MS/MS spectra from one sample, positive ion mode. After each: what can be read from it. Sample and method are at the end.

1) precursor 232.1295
Mz 55.0545 | relInt 36; Mz 70.0653 | relInt 148 | label C4H8N+; Mz 72.0809 | relInt 950 | label C4H10N+; Mz 74.0603 | relInt 39; Mz 84.0445 | relInt 36; Mz 84.0808 | relInt 999 | label C5H10N+; Mz 85.0648 | relInt 98 | label C5H9O+; Mz 85.0841 | relInt 89; Mz 86.0964 | relInt 255 | label C5H12N+; Mz 87.0553 | relInt 268 | label C3H7N2O+; Mz 88.0394 | relInt 38; Mz 102.0915 | relInt 38; Mz 110.0714 | relInt 76 | label C5H8N3+; Mz 115.0503 | relInt 241 | label C4H7N2O2+; Mz 118.0862 | relInt 588 | label C5H12NO2+; Mz 120.0807 | relInt 44 | label C8H10N+; Mz 129.1024 | relInt 285 | label C6H13N2O+; Mz 152.0708 | relInt 97 | label C8H10NO2+ (CH8N2O2 lost); Mz 173.0923 | relInt 91 | label C7H13N2O3+ (C2H5NO lost); Mz 175.1075 | relInt 255 | label C7H15N2O3+ (C2H3NO lost); Mz 187.1073 | relInt 91 | label C8H15N2O3+ (CH3NO lost); Mz 194.9404 | relInt 87; Mz 212.9511 | relInt 88; Mz 213.9228 | relInt 92
[M+H]+ of C9H17N3O4; a weak lead is Gly-Gly-Val, CC(C)C(NC(=O)CNC(=O)CN)C(=O)O or something close to it. Likely class: Carboxylic acids and derivatives. Confidence 0.67. Eluted at 1.8 min.
Candidates for C9H17N3O4 [M+H]+, with the chance of each: Gly-Gly-Val, CC(C)C(NC(=O)CNC(=O)CN)C(=O)O 0.67; something else 0.33

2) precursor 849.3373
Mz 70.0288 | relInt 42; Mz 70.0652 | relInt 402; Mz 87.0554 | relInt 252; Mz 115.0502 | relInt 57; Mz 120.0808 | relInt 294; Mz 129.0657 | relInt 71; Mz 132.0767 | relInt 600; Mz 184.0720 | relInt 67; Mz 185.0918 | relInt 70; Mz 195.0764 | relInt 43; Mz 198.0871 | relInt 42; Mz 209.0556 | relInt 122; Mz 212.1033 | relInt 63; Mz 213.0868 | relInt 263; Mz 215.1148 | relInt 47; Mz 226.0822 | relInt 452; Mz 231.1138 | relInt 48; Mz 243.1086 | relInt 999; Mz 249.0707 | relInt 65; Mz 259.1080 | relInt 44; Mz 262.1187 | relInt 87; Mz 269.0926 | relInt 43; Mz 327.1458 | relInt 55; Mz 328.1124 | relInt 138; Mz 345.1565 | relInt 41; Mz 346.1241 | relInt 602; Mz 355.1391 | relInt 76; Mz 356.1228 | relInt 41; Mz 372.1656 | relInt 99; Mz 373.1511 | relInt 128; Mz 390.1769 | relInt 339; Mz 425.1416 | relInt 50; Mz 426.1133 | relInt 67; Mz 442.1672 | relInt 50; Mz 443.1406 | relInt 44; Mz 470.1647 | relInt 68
Small ions: 129.0657 C5H9N2O2+, 120.0808 C8H10N+, 115.0502 C4H7N2O2+, 87.0554 C3H7N2O+, 70.0652 C4H8N+. Often a marker: 120.0808 (phenylalanine immonium), 70.0652 (proline immonium); isomers are possible. No formula scored well. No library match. Eluted at 2.6 min.

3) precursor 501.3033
Mz 58.0655 | relInt 47 | label C3H8N+; Mz 70.0653 | relInt 161 | label C4H8N+; Mz 84.0808 | relInt 982 | label C5H10N+; Mz 129.1386 | relInt 548 | label C7H17N2+; Mz 169.0973 | relInt 97 | label C8H13N2O2+; Mz 181.0967 | relInt 38; Mz 187.1077 | relInt 537 | label C8H15N2O3+; Mz 199.1077 | relInt 54 | label C9H15N2O3+; Mz 214.1546 | relInt 42 | label C10H20N3O2+; Mz 244.1653 | relInt 240 | label C11H22N3O3+; Mz 258.1455 | relInt 85 | label C11H20N3O4+; Mz 270.1434 | relInt 37; Mz 285.1916 | relInt 38; Mz 287.2074 | relInt 528 | label C13H27N4O3+; Mz 297.1915 | relInt 53; Mz 315.2027 | relInt 504 | label C14H27N4O4+; Mz 430.2672 | relInt 54; Mz 483.2936 | relInt 107 | label C22H39N6O6+ (H2O lost); Mz 501.3023 | relInt 999 | label C22H41N6O7+ (precursor)
Likely formula C22H40N6O7 ([M+H]+, ion C22H41N6O7+). Confidence 0.79. Eluted at 1.5 min.
Candidates for C22H40N6O7 [M+H]+, with the chance of each: CC(NC(=O)C1CCCN1C(=O)C(C)NC(=O)C(CO)NC(=O)C(N)CCCCN(C)C)C(=O)O (in silico) 0.14; something else 0.86

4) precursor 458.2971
Mz 70.0652 | relInt 370 | label C4H8N+; Mz 84.0808 | relInt 42 | label C5H10N+; Mz 86.0964 | relInt 56 | label C5H12N+; Mz 129.1022 | relInt 660 | label C6H13N2O+; Mz 199.1077 | relInt 36; Mz 217.1182 | relInt 999 | label C9H17N2O4+; Mz 218.1215 | relInt 38; Mz 242.1861 | relInt 37
Tentative composition C21H40N5O6+. Confidence 0.80. Eluted at 2.3 min.

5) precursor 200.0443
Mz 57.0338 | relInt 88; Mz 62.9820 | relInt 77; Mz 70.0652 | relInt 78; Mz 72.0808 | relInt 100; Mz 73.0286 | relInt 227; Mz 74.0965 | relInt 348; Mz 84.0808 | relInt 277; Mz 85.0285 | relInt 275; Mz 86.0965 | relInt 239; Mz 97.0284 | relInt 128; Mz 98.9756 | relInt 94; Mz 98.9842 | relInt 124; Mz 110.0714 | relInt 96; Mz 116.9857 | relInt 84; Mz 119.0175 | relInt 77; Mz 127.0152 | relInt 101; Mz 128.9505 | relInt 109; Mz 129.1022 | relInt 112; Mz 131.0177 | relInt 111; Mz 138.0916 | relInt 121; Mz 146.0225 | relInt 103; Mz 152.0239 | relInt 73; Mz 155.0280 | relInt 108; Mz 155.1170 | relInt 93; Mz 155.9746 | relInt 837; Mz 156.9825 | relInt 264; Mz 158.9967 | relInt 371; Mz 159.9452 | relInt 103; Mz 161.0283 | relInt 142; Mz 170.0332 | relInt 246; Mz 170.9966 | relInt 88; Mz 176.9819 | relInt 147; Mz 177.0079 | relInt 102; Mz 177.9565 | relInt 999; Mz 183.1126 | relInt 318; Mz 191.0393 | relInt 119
Mass differences fit CH2O to 170.0332. Small ions: 97.0284 C5H5O2+, 57.0338 C3H5O+. No formula scored well. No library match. Eluted at 0.8 min.

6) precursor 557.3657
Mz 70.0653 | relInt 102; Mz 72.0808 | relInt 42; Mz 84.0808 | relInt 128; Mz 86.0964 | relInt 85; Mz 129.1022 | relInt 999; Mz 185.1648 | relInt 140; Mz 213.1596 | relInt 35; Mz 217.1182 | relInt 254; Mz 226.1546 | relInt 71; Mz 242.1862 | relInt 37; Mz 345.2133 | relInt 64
Ranked ion formulas (unconfirmed): C26H49N6O7+ (score 0.57, explains 94%). If right, neutral C26H48N6O7, [M+H]+. Under C26H49N6O7+: fragments: 345.2133 C15H29N4O5+, 226.1546 C11H20N3O2+, 217.1182 C9H17N2O4+, 185.1648 C10H21N2O+, 129.1022 C6H13N2O+, 86.0964 C5H12N+, 84.0808 C5H10N+, 72.0808 C4H10N+, 70.0653 C4H8N+. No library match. Eluted at 2.3 min.

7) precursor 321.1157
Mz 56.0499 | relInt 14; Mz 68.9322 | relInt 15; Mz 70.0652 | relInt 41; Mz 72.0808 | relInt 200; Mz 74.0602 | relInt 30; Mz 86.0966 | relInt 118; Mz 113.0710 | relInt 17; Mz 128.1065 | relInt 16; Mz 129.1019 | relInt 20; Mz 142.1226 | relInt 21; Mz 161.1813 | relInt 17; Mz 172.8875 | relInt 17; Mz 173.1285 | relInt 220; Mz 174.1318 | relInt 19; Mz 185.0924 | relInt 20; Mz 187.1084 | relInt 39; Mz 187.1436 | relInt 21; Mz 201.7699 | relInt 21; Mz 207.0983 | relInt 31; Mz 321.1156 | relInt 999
Small ions: 173.1285 C8H17N2O2+, 142.1226 C8H16NO+, 129.1019 C6H13N2O+, 128.1065 C7H14NO+, 113.0710 C5H9N2O+, 86.0966 C5H12N+, 74.0602 C3H8NO+, 72.0808 C4H10N+, 70.0652 C4H8N+, 56.0499 C3H6N+. Often a marker: 86.0966 (leucine or isoleucine immonium), 70.0652 (proline immonium); isomers are possible. No formula scored well. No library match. Eluted at 1.3 min.

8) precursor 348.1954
Mz 72.0808 | relInt 999 | label C4H10N+; Mz 150.0583 | relInt 127 | label C5H12NO2S+; Mz 171.1491 | relInt 801 | label C9H19N2O+; Mz 172.1530 | relInt 35; Mz 199.1439 | relInt 103 | label C10H19N2O2+; Mz 249.1266 | relInt 78 | label C10H21N2O3S+ (C5H9NO lost)
[M+H]+ of C15H29N3O4S; a weak lead is Val-Val-Met, CSCCC(NC(=O)C(NC(=O)C(N)C(C)C)C(C)C)C(=O)O or something close to it. Confidence 0.55. Eluted at 2.8 min.
Candidates for C15H29N3O4S [M+H]+, with the chance of each: Val-Val-Met, CSCCC(NC(=O)C(NC(=O)C(N)C(C)C)C(C)C)C(=O)O 0.55; something else 0.45

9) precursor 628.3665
Mz 70.0652 | relInt 329 | label C4H8N+; Mz 72.0808 | relInt 169 | label C4H10N+; Mz 86.0964 | relInt 135 | label C5H12N+; Mz 133.0607 | relInt 117 | label C4H9N2O3+; Mz 157.0972 | relInt 97 | label C7H13N2O2+; Mz 185.0921 | relInt 140 | label C8H13N2O3+; Mz 185.1647 | relInt 316 | label C10H21N2O+; Mz 187.1077 | relInt 98 | label C8H15N2O3+; Mz 213.0869 | relInt 91 | label C9H13N2O4+; Mz 213.1595 | relInt 409 | label C11H21N2O2+; Mz 230.1134 | relInt 999 | label C9H16N3O4+; Mz 231.1166 | relInt 41; Mz 300.1912 | relInt 33; Mz 312.2272 | relInt 62; Mz 317.1454 | relInt 199 | label C12H21N4O6+
Tentative composition C28H50N7O9+. Confidence 0.59. Eluted at 2.7 min.
Candidates for C28H49N7O9 [M+H]+, with the chance of each: CCC(C)C(N)C(=O)NC(CO)C(=O)NC(C(=O)NC(C(=O)N1CCCC1C(=O)NC(CC(N)=O)C(=O)O)C(C)C)C(C)C 0.24; something else 0.76

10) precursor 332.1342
Mz 70.0653 | relInt 118 | label C4H8N+; Mz 85.0285 | relInt 43 | label C4H5O2+; Mz 108.0808 | relInt 999 | label C7H10N+; Mz 109.0841 | relInt 30; Mz 129.1023 | relInt 32; Mz 136.0618 | relInt 38; Mz 136.0756 | relInt 201 | label C8H10NO+; Mz 152.0706 | relInt 814 | label C8H10NO2+; Mz 170.0810 | relInt 108 | label C8H12NO3+; Mz 185.0919 | relInt 31; Mz 314.1231 | relInt 614 | label C14H20NO7+ (H2O lost); Mz 315.1269 | relInt 39; Mz 332.1337 | relInt 294 | label C14H22NO8+ (precursor)
[M+H]+ of C14H21NO8; a weak lead is Pyridoxine + O-Hex, Cc1ncc(COC2OC(CO)C(O)C(O)C2O)c(CO)c1O or something close to it. Confidence 0.67. Eluted at 1.4 min.
Candidates for C14H21NO8 [M+H]+, with the chance of each: Pyridoxine + O-Hex, Cc1ncc(COC2OC(CO)C(O)C(O)C2O)c(CO)c1O 0.24; Cc1ncc(COCC2OC(O)C(O)C(O)C2O)c(CO)c1O 0.06; Cc1ncc(COC2(CO)OC(CO)C(O)C2O)c(CO)c1O 0.04; something else 0.66

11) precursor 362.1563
Mz 70.0653 | relInt 125 | label C4H8N+; Mz 72.0809 | relInt 337 | label C4H10N+; Mz 74.0601 | relInt 100 | label C3H8NO+; Mz 84.0445 | relInt 201 | label C4H6NO+; Mz 84.0808 | relInt 53 | label C5H10N+; Mz 86.0965 | relInt 753 | label C5H12N+; Mz 88.0394 | relInt 191 | label C3H6NO2+; Mz 102.0550 | relInt 293 | label C4H8NO2+; Mz 110.0713 | relInt 52 | label C5H8N3+; Mz 118.0863 | relInt 258 | label C5H12NO2+; Mz 120.0656 | relInt 191 | label C4H10NO3+; Mz 129.0656 | relInt 55 | label C5H9N2O2+; Mz 129.1022 | relInt 144 | label C6H13N2O+; Mz 130.0496 | relInt 63 | label C5H8NO3+; Mz 148.0605 | relInt 93 | label C5H10NO4+; Mz 156.1027 | relInt 59 | label C8H14NO2+; Mz 157.0610 | relInt 70 | label C6H9N2O3+; Mz 172.0603 | relInt 68 | label C7H10NO4+; Mz 173.1286 | relInt 48 | label C8H17N2O2+; Mz 181.0608 | relInt 466 | label C8H9N2O3+; Mz 183.1129 | relInt 169 | label C9H15N2O2+; Mz 185.0562 | relInt 51 | label C7H9N2O4+; Mz 187.1440 | relInt 165 | label C9H19N2O2+; Mz 196.1446 | relInt 198 | label C10H18N3O+; Mz 197.1283 | relInt 171 | label C10H17N2O2+; Mz 199.0714 | relInt 297 | label C8H11N2O4+; Mz 200.1394 | relInt 59 | label C9H18N3O2+; Mz 201.1233 | relInt 698 | label C9H17N2O3+; Mz 214.1550 | relInt 98 | label C10H20N3O2+; Mz 217.0819 | relInt 999 | label C8H13N2O5+; Mz 224.1387 | relInt 56 | label C11H18N3O2+; Mz 229.1184 | relInt 147 | label C10H17N2O4+; Mz 231.0984 | relInt 49 | label C9H15N2O5+; Mz 245.0766 | relInt 154 | label C9H13N2O6+; Mz 249.1091 | relInt 183 | label C9H17N2O6+; Mz 263.1042 | relInt 53
[M+H]+ of C14H23N3O8; a weak lead is Asp-Glu-Val, CC(C)C(NC(=O)C(CCC(=O)O)NC(=O)C(N)CC(=O)O)C(=O)O or something close to it. Confidence 0.61. Eluted at 2.1 min.
Candidates for C14H23N3O8 [M+H]+, with the chance of each: Asp-Glu-Val, CC(C)C(NC(=O)C(CCC(=O)O)NC(=O)C(N)CC(=O)O)C(=O)O 0.61; Glu-Asp-Val, CC(C)C(NC(=O)C(CC(=O)O)NC(=O)C(N)CCC(=O)O)C(=O)O 0.07; something else 0.32

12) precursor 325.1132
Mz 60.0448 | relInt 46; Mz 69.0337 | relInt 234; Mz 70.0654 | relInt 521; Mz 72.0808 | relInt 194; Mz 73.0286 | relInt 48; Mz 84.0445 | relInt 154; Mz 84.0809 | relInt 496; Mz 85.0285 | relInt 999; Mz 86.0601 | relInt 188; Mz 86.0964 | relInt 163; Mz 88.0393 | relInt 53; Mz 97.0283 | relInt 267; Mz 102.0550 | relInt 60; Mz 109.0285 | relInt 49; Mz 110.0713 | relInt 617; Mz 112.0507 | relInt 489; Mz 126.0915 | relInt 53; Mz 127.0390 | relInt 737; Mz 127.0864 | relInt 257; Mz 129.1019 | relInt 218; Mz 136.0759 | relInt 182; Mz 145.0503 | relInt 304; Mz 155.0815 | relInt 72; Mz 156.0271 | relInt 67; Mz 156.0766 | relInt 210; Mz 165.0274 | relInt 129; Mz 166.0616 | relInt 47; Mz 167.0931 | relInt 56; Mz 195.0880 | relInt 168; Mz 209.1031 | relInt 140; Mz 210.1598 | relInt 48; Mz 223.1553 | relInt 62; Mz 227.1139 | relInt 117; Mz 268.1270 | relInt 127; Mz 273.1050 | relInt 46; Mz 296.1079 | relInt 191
Mass differences fit C6H12O6 to 145.0503. Small ions: 167.0931 C7H11N4O+, 156.0766 C6H10N3O2+, 155.0815 C7H11N2O2+, 136.0759 C8H10NO+, 129.1019 C6H13N2O+, 127.0864 C6H11N2O+, 127.0390 C6H7O3+, 126.0915 C7H12NO+, 112.0507 C4H6N3O+, 110.0713 C5H8N3+, 102.0550 C4H8NO2+, 97.0283 C5H5O2+, 88.0393 C3H6NO2+, 86.0964 C5H12N+, 86.0601 C4H8NO+, 85.0285 C4H5O2+, 84.0809 C5H10N+, 84.0445 C4H6NO+, 72.0808 C4H10N+, 70.0654 C4H8N+, 69.0337 C4H5O+. Often a marker: 136.0759 (tyrosine immonium), 110.0713 (histidine immonium), 86.0964 (leucine or isoleucine immonium); isomers are possible. No formula scored well. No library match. Eluted at 0.7 min.

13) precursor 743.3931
Mz 70.0652 | relInt 457 | label C4H8N+; Mz 72.0808 | relInt 216 | label C4H10N+; Mz 86.0964 | relInt 206 | label C5H12N+; Mz 87.0553 | relInt 133 | label C3H7N2O+; Mz 157.0972 | relInt 125 | label C7H13N2O2+; Mz 167.0816 | relInt 41 | label C8H11N2O2+; Mz 184.1083 | relInt 92 | label C8H14N3O2+; Mz 185.0921 | relInt 163 | label C8H13N2O3+; Mz 185.1648 | relInt 433 | label C10H21N2O+; Mz 187.1077 | relInt 141 | label C8H15N2O3+; Mz 212.1028 | relInt 450 | label C9H14N3O3+; Mz 213.1596 | relInt 584 | label C11H21N2O2+; Mz 214.0343 | relInt 34; Mz 231.0615 | relInt 118 | label C8H11N2O6+; Mz 248.0875 | relInt 345 | label C8H14N3O6+; Mz 300.1908 | relInt 49; Mz 310.1035 | relInt 30; Mz 312.2277 | relInt 100 | label C16H30N3O3+; Mz 327.1295 | relInt 47; Mz 328.1133 | relInt 321 | label C13H18N3O7+; Mz 345.1403 | relInt 999; Mz 346.1430 | relInt 46; Mz 415.1453 | relInt 77 | label C16H23N4O9+; Mz 432.1726 | relInt 203 | label C16H26N5O9+
Tentative composition C32H55N8O12+. The call may need more than this one scan. Confidence 0.64. Eluted at 2.7 min.

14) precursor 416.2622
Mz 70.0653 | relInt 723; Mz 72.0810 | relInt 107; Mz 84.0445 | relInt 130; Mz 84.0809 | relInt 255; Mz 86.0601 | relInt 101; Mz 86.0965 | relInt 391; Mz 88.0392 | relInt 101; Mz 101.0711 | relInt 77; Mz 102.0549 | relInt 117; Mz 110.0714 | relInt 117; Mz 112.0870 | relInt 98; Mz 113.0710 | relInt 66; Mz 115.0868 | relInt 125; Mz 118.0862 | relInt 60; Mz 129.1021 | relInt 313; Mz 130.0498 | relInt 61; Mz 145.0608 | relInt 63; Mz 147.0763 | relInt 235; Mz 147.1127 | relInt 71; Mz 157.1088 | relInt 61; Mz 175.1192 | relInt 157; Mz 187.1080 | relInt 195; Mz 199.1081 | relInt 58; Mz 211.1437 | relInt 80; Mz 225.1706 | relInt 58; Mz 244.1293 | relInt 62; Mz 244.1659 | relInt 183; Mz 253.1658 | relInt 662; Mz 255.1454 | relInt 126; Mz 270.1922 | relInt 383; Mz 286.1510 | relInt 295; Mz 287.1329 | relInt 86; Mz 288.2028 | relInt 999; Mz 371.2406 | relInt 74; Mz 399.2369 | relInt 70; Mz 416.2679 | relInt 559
Small ions: 157.1088 C6H13N4O+, 147.1127 C6H15N2O2+, 147.0763 C5H11N2O3+, 145.0608 C5H9N2O3+, 130.0498 C5H8NO3+, 129.1021 C6H13N2O+, 118.0862 C5H12NO2+, 115.0868 C5H11N2O+, 113.0710 C5H9N2O+, 112.0870 C5H10N3+, 110.0714 C5H8N3+, 102.0549 C4H8NO2+, 101.0711 C4H9N2O+, 88.0392 C3H6NO2+, 86.0965 C5H12N+, 86.0601 C4H8NO+, 84.0809 C5H10N+, 84.0445 C4H6NO+, 72.0810 C4H10N+, 70.0653 C4H8N+. Often a marker: 86.0965 (leucine or isoleucine immonium), 84.0809 (lysine or pipecolate immonium), 70.0653 (proline immonium); isomers are possible. Ranked ion formulas (unconfirmed): C17H34N7O5+ (score 0.16, explains 100%). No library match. Eluted at 0.7 min.

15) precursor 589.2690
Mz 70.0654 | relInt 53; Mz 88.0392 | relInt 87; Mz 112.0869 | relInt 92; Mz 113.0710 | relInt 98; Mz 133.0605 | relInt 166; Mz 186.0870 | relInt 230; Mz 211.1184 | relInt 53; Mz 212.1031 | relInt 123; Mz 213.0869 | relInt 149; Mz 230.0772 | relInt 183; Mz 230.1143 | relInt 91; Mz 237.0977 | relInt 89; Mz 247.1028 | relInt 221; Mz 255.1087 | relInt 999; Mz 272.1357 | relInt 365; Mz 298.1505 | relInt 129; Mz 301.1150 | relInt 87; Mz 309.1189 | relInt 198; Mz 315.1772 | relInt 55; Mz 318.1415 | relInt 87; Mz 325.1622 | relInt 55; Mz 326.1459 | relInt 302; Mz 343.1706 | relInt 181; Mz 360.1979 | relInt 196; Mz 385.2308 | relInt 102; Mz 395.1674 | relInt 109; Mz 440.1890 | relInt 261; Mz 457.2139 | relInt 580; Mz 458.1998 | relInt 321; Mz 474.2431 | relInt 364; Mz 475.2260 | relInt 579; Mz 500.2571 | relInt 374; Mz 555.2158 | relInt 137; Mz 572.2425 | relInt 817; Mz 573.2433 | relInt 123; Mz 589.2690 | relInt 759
Mass differences fit NH3 to 572.2425. Small ions: 113.0710 C5H9N2O+, 112.0869 C5H10N3+, 88.0392 C3H6NO2+, 70.0654 C4H8N+. No formula scored well. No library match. Eluted at 0.7 min.

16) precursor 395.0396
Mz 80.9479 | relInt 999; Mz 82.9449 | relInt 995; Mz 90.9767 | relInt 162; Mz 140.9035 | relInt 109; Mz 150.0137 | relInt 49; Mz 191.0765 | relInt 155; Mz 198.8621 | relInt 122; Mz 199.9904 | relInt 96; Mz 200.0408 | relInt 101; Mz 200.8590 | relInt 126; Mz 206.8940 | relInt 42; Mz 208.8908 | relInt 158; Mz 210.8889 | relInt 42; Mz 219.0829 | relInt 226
Reads as inorganic or metal-containing ion. Confidence 0.80. Eluted at 0.6 min.

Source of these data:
Organism listed for the study: Mammalia
Acquired on: Q Exactive
Extract: 50% methanol
Method: LC-MS/MS, Q Exactive, DDA
Material: in vitro digested food
Project: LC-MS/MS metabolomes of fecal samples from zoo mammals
